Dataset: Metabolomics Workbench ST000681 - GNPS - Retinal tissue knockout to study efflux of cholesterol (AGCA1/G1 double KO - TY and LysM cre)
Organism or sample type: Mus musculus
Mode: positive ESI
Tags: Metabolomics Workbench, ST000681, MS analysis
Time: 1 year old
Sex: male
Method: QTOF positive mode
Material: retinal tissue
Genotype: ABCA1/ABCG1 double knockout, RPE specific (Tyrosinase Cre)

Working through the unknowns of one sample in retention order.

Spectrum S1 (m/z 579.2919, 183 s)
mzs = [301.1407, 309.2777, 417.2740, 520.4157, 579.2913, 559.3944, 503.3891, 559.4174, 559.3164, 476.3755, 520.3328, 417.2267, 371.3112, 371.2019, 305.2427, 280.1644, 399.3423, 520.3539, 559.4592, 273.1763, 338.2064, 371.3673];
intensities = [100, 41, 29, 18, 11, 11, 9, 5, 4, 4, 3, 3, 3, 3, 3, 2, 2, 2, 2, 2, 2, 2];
label = ["C16H22NaO4+", "", "", "", "C32H44NaO8+ (precursor)", "", "", "", "", "", "", "", "", "", "", "", "", "", "", "", "", ""]
Annotation?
Best ion formula, uncertain: C32H44NaO8+. Confidence 0.78.

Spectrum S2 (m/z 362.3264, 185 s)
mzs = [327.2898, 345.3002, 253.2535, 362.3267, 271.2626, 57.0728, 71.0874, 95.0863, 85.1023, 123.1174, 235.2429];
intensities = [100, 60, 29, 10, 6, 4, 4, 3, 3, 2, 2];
label = ["C20H39O3+ loss of H2O + NH3", "C20H41O4+ loss of NH3", "C17H33O+ loss of C3H11NO3", "C20H44NO4+ (precursor)", "C17H35O2+ loss of C3H9NO2", "", "", "", "", "", ""]
What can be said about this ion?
Likely the lipid MG 17:0 (C20H40O4, [M+NH4]+). Confidence 0.83.

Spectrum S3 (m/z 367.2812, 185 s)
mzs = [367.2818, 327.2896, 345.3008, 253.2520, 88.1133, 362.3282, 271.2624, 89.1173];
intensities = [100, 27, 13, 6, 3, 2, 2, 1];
label = ["C20H40NaO4+ (precursor)", "C20H39O3+ loss of HNaO", "", "C17H33O+ loss of C3H7NaO3", "", "", "C17H35O2+ loss of C3H5NaO2", ""]
Which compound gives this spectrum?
Best ion formula, uncertain: C20H40NaO4+. Confidence 0.60.

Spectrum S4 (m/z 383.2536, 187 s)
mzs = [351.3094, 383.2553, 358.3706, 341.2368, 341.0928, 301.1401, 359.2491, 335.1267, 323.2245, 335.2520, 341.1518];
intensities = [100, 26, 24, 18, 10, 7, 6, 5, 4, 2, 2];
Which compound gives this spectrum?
Best ion formula, uncertain: C20H40KO4+. This ion alone may not settle the call. Much of the strong signal is not assigned to this ion.

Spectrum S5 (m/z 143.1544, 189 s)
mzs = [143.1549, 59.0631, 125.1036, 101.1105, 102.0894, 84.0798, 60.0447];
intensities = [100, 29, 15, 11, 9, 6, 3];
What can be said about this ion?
Low-mass fragments fit 84.0798 C5H10N+. No confident formula. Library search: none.

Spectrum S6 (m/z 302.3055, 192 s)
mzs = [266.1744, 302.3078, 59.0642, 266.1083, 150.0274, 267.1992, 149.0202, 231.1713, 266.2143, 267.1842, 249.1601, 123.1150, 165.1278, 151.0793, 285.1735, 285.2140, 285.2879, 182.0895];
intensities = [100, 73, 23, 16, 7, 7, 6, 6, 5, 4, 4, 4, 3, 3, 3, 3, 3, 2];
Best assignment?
Best ion formula, uncertain: C18H40NO2+. This scan alone may not settle the call.

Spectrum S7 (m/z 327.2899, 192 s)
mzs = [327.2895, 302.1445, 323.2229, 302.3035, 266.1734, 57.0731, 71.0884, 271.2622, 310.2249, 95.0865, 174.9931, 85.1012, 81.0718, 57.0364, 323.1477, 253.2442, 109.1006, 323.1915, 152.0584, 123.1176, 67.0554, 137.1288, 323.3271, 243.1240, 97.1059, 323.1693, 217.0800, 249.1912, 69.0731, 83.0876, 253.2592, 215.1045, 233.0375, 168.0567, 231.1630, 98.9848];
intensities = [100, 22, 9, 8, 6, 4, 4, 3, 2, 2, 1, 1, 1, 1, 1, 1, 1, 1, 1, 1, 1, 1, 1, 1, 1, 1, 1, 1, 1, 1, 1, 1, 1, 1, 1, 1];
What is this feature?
Best ion formula, uncertain: C20H39O3+.

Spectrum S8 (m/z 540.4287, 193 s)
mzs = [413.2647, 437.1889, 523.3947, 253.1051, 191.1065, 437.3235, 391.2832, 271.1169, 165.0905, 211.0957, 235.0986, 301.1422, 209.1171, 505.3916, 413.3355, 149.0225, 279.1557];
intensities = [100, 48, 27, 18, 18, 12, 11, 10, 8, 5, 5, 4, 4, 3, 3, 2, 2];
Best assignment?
Best ion formula, uncertain: C31H58NO6+. This ion alone may not settle the call. Much of the strong signal is not assigned to this ion.

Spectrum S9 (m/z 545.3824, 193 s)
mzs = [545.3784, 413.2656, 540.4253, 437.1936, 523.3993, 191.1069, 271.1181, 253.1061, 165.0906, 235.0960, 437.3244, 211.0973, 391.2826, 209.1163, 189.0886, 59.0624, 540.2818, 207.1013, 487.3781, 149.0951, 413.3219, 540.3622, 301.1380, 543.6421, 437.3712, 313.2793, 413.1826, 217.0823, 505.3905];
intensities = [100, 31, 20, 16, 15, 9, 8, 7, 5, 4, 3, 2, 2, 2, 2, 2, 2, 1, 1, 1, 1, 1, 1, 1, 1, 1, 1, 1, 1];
label = ["C31H54NaO6+ (precursor)", "C24H38NaO4+ loss of C7H16O2", "", "", "", "C12H15O2+", "", "", "C10H13O2+", "", "", "C11H15O4+", "", "", "C10H14NaO2+", "", "", "", "", "", "", "", "", "", "", "", "", "", ""]
Best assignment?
Tentatively CC(CCC(=O)OCCCCCCCO)C1CCC2C3C(O)CC4CC(O)CCC4(C)C3CC(O)C12C (C31H54O6, [M+Na]+). Confidence 0.57.
Candidates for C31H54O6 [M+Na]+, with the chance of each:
  CC(CCC(=O)OCCCCCCCO)C1CCC2C3C(O)CC4CC(O)CCC4(C)C3CC(O)C12C 0.57
  CC(CCC(=O)OCCCCCCCO)C1CCC2C3C(O)C(O)C4CC(O)CCC4(C)C3CCC12C (in silico) 0.03
  none of these 0.40

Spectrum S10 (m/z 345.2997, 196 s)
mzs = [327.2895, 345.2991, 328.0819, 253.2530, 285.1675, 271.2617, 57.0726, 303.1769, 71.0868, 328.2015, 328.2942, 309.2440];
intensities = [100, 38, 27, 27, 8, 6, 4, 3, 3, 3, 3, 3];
label = ["C20H39O3+ loss of H2O", "C20H41O4+ (precursor)", "", "C17H33O+ loss of C3H8O3", "", "C17H35O2+ loss of C3H6O2", "", "", "", "", "", ""]
What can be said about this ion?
A weak lead: MG 17:0, C20H40O4, [M+H]+. This scan alone may not settle the call. Confidence 0.58.

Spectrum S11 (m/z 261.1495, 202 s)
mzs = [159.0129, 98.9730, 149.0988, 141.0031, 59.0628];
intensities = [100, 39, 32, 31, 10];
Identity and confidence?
Best ion formula, uncertain: C16H21O3+. This scan alone may not settle the call. Much of the strong signal is not assigned to this ion.

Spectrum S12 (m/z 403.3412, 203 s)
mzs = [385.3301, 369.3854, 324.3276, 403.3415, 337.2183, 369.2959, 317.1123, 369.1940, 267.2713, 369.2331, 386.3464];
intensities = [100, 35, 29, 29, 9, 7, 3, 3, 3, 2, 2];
label = ["C23H45O4+ loss of H2O", "", "", "C23H47O5+ (precursor)", "", "", "", "", "", "", ""]
What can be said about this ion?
C23H47O5+; most likely C23H46O5 as [M+H]+. No structure assigned. Class: Fatty Acyls. This scan alone may not settle the call. Confidence 0.90.
Candidates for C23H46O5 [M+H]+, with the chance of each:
  [3-hydroxy-2,2-bis(hydroxymethyl)propyl] octadecanoate, CCCCCCCCCCCCCCCCCC(=O)OCC(CO)(CO)CO 0.13
  CC(CCC(C(=O)OCC(CO)(CO)CO)C(C)CC(C)(C)C)CC(C)(C)C 0.03
  none of these 0.84

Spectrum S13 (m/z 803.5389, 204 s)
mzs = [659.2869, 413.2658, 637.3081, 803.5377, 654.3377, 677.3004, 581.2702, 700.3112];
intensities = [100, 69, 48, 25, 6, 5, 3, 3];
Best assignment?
Best ion formula, uncertain: C48H76NaO8+. This scan alone may not settle the call. Much of the strong signal is not assigned to this ion.

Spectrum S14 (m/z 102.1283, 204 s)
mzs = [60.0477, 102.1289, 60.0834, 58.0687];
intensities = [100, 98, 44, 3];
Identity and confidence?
Best ion formula, uncertain: C6H16N+. Much of the strong signal is not assigned to this ion.

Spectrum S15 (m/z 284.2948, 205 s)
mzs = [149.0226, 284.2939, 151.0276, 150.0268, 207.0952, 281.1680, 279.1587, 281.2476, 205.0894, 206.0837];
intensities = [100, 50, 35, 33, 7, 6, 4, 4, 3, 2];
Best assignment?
Best ion formula, uncertain: C18H38NO+. Much of the strong signal is not assigned to this ion.

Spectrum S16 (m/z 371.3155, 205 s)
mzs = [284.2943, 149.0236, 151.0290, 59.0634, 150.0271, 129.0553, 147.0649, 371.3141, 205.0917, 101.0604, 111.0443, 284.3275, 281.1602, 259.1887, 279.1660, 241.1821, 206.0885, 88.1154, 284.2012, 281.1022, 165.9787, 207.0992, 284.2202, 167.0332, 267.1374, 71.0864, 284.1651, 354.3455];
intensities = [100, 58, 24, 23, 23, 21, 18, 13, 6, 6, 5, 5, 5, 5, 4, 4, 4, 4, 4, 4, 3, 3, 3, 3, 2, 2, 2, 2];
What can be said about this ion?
C22H43O4+; most likely C22H42O4 as [M+H]+. No structure assigned.
